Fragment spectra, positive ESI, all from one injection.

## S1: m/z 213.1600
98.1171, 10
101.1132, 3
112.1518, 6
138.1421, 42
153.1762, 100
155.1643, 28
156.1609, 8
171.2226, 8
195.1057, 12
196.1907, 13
Composition C11H21N2O2+; not identified further. This scan alone may not settle the call. Much of the strong signal is not assigned to this ion. It comes off at 73.3 min.

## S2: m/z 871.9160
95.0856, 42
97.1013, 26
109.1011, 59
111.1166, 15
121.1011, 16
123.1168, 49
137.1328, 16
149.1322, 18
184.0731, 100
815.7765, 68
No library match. No confident formula. Small ions: 149.1322 C11H17+, 137.1328 C10H17+, 123.1168 C9H15+, 121.1011 C9H13+, 111.1166 C8H15+, 109.1011 C8H13+, 97.1013 C7H13+, 95.0856 C7H11+. It comes off at 73.1 min.

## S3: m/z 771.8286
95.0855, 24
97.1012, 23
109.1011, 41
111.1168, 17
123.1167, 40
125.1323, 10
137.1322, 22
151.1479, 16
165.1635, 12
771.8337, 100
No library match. No confident formula. Small ions: 165.1635 C12H21+, 151.1479 C11H19+, 137.1322 C10H17+, 125.1323 C9H17+, 123.1167 C9H15+, 111.1168 C8H15+, 109.1011 C8H13+, 97.1012 C7H13+, 95.0855 C7H11+. It comes off at 73.2 min.

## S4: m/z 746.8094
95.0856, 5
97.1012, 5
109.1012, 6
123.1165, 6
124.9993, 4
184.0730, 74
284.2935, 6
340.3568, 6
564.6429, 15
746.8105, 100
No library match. No confident formula. Small ions: 123.1165 C9H15+, 109.1012 C8H13+, 97.1012 C7H13+, 95.0856 C7H11+. It comes off at 72.8 min.

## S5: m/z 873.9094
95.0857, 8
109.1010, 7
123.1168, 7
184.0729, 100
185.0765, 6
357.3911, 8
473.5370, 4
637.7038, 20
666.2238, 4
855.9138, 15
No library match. No confident formula. Small ions: 123.1168 C9H15+, 109.1010 C8H13+, 95.0857 C7H11+. It comes off at 72.5 min.

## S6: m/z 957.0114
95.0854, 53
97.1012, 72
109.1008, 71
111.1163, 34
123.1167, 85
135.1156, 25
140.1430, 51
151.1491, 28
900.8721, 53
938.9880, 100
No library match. No confident formula. Small ions: 151.1491 C11H19+, 140.1430 C9H18N+, 123.1167 C9H15+, 111.1163 C8H15+, 109.1008 C8H13+, 97.1012 C7H13+, 95.0854 C7H11+. It comes off at 73.1 min.

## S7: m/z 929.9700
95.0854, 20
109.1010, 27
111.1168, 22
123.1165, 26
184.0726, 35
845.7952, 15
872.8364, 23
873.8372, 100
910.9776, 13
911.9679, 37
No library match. No confident formula. Small ions: 123.1165 C9H15+, 111.1168 C8H15+, 109.1010 C8H13+, 95.0854 C7H11+. It comes off at 73.2 min.

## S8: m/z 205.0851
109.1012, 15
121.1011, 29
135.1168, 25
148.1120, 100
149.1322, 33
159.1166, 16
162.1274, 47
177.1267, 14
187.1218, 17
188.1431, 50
Tentative composition C12H13O3+. This scan alone may not settle the call. It comes off at 73.3 min.

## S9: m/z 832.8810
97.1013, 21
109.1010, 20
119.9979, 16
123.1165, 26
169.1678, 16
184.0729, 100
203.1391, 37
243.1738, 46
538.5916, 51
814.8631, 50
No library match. No confident formula. Small ions: 123.1165 C9H15+, 109.1010 C8H13+, 97.1013 C7H13+. It comes off at 72.9 min.

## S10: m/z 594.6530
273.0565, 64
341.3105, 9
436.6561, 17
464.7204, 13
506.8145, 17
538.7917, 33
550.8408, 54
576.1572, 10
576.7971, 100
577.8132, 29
Composition C40H84NO+; not identified further. This scan alone may not settle the call. It comes off at 73.4 min.

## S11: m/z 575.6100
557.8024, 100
Composition C40H79O+; not identified further. This scan alone may not settle the call. Much of the strong signal is not assigned to this ion. It comes off at 72.4 min.

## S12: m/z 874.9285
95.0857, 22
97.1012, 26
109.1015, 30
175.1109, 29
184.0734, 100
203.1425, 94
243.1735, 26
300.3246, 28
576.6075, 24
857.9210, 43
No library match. No confident formula. Small ions: 109.1015 C8H13+, 97.1012 C7H13+, 95.0857 C7H11+. It comes off at 73.1 min.

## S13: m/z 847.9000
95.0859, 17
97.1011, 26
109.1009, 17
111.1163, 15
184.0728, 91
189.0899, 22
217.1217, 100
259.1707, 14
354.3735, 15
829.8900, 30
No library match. No confident formula. Neutral losses: H2O to 829.8900. Small ions: 111.1163 C8H15+, 109.1009 C8H13+, 97.1011 C7H13+, 95.0859 C7H11+. It comes off at 72.5 min.

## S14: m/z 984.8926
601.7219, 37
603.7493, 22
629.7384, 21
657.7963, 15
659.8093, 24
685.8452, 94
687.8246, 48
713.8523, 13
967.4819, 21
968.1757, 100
Tentative composition C63H118NO6+. It comes off at 72.9 min.

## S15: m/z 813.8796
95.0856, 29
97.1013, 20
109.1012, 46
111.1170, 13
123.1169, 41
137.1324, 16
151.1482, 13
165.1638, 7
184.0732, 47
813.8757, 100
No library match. No confident formula. Small ions: 165.1638 C12H21+, 151.1482 C11H19+, 137.1324 C10H17+, 123.1169 C9H15+, 111.1170 C8H15+, 109.1012 C8H13+, 97.1013 C7H13+, 95.0856 C7H11+. It comes off at 73.1 min.

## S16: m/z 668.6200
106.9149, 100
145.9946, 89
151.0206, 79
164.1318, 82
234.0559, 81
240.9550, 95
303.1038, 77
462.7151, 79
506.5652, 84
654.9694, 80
Tentative composition C41H82NO5+. This scan alone may not settle the call. It comes off at 72.7 min.

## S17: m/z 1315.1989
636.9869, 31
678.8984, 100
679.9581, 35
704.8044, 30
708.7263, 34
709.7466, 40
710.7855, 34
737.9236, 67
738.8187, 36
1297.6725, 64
Tentative composition C90H156NO4+. Another ion of the same compound would help confirm this. Much of the strong signal is not assigned to this ion. It comes off at 72.7 min.

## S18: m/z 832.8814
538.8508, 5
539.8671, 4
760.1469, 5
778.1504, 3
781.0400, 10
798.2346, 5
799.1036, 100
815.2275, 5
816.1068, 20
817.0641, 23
Tentative composition C56H114NO2+. This scan alone may not settle the call. Much of the strong signal is not assigned to this ion. It comes off at 72.8 min.

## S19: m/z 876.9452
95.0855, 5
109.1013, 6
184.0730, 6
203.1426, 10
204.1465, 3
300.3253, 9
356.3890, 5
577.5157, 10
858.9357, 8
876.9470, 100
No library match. No confident formula. Neutral losses: H2O to 858.9357. Small ions: 109.1013 C8H13+, 95.0855 C7H11+. It comes off at 73.0 min.

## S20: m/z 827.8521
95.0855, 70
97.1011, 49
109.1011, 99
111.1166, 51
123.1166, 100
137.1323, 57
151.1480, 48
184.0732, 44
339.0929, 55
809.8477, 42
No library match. No confident formula. Small ions: 151.1480 C11H19+, 137.1323 C10H17+, 123.1166 C9H15+, 111.1166 C8H15+, 109.1011 C8H13+, 97.1011 C7H13+, 95.0855 C7H11+. It comes off at 72.5 min.

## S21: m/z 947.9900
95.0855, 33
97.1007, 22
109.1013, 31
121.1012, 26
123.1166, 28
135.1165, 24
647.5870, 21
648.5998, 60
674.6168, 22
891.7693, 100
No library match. No confident formula. Small ions: 135.1165 C10H15+, 123.1166 C9H15+, 121.1012 C9H13+, 109.1013 C8H13+, 97.1007 C7H13+, 95.0855 C7H11+. It comes off at 73.2 min.

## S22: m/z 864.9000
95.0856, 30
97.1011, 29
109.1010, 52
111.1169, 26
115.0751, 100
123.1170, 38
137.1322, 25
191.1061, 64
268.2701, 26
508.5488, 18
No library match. No confident formula. Small ions: 137.1322 C10H17+, 123.1170 C9H15+, 111.1169 C8H15+, 109.1010 C8H13+, 97.1011 C7H13+, 95.0856 C7H11+. It comes off at 72.8 min.

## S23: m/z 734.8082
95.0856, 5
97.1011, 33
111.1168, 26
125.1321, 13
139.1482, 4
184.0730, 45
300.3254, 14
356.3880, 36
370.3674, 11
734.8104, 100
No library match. No confident formula. Small ions: 139.1482 C10H19+, 125.1321 C9H17+, 111.1168 C8H15+, 97.1011 C7H13+, 95.0856 C7H11+. It comes off at 72.5 min.

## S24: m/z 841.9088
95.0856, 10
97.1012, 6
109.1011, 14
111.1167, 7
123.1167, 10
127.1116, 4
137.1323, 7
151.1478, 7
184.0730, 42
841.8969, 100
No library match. No confident formula. Small ions: 151.1478 C11H19+, 137.1323 C10H17+, 123.1167 C9H15+, 111.1167 C8H15+, 109.1011 C8H13+, 97.1012 C7H13+, 95.0856 C7H11+. It comes off at 73.0 min.

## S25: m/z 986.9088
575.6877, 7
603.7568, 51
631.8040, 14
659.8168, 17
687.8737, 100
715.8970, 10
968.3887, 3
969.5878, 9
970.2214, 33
Tentative composition C63H120NO6+. It comes off at 73.3 min.

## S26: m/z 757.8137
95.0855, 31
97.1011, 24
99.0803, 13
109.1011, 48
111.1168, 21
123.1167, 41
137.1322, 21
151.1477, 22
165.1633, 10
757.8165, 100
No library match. Ranked ion formulas (unconfirmed): C53H105O+ 0.59. If right, neutral C53H104O, [M+H]+. Under C53H105O+: fragments: 165.1633 C12H21+, 151.1477 C11H19+, 137.1322 C10H17+, 123.1167 C9H15+, 111.1168 C8H15+, 109.1011 C8H13+, 99.0803 C6H11O+, 97.1011 C7H13+, 95.0855 C7H11+. It comes off at 73.1 min.

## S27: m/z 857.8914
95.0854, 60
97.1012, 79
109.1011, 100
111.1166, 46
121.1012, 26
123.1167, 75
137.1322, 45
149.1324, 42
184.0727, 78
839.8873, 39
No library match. No confident formula. Small ions: 149.1324 C11H17+, 137.1322 C10H17+, 123.1167 C9H15+, 121.1012 C9H13+, 111.1166 C8H15+, 109.1011 C8H13+, 97.1012 C7H13+, 95.0854 C7H11+. It comes off at 73.3 min.

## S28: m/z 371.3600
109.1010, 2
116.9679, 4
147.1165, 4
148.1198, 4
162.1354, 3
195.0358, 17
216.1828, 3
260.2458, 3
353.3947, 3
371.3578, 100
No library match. No confident formula. Small ions: 147.1165 C11H15+, 109.1010 C8H13+. It comes off at 72.7 min.

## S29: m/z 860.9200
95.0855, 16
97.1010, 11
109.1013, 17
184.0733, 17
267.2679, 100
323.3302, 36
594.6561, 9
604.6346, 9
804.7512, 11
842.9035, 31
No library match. No confident formula. Small ions: 109.1013 C8H13+, 97.1010 C7H13+, 95.0855 C7H11+. It comes off at 72.9 min.

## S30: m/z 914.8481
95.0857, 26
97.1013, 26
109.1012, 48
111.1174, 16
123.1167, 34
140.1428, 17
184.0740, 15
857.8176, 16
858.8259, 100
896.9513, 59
Tentative composition C59H112NO5+. This scan alone may not settle the call. Estimated probability 0.75. It comes off at 72.9 min.
Peaks: 858.8259 C56H108NO4+ loss of C3H4O | 857.8176 C56H107NO4+• | 184.0740 C9H12O4+• | 123.1167 C9H15+ | 111.1174 C8H15+ | 109.1012 C8H13+ | 97.1013 C7H13+ | 95.0857 C7H11+

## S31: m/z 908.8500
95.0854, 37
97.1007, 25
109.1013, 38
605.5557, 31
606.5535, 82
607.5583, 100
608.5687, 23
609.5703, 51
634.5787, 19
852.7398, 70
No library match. No confident formula. Small ions: 109.1013 C8H13+, 97.1007 C7H13+, 95.0854 C7H11+. It comes off at 72.8 min.

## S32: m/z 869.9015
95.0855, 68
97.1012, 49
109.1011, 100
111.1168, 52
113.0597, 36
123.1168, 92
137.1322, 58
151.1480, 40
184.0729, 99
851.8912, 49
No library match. No confident formula. Neutral losses: H2O to 851.8912. Small ions: 151.1480 C11H19+, 137.1322 C10H17+, 123.1168 C9H15+, 111.1168 C8H15+, 109.1011 C8H13+, 97.1012 C7H13+, 95.0855 C7H11+. It comes off at 73.0 min.

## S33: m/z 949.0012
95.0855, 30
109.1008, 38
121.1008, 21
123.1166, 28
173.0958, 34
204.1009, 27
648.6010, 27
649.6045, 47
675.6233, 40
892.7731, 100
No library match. No confident formula. Small ions: 123.1166 C9H15+, 121.1008 C9H13+, 109.1008 C8H13+, 95.0855 C7H11+. It comes off at 73.1 min.

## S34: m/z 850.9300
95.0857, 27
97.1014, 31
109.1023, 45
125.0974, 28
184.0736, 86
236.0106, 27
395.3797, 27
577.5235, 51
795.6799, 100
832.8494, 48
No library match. No confident formula. Small ions: 97.1014 C7H13+, 95.0857 C7H11+. It comes off at 72.7 min.

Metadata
Organism: Homo sapiens
Acquired on: LTQ Orbitrap Velos
Study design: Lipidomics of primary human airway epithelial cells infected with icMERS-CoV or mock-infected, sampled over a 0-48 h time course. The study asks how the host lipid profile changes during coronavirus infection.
Time: 24 h
Method: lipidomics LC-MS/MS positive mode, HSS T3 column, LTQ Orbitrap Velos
Treatment: icMERS-CoV infection
Material: primary human airway epithelial cells
Data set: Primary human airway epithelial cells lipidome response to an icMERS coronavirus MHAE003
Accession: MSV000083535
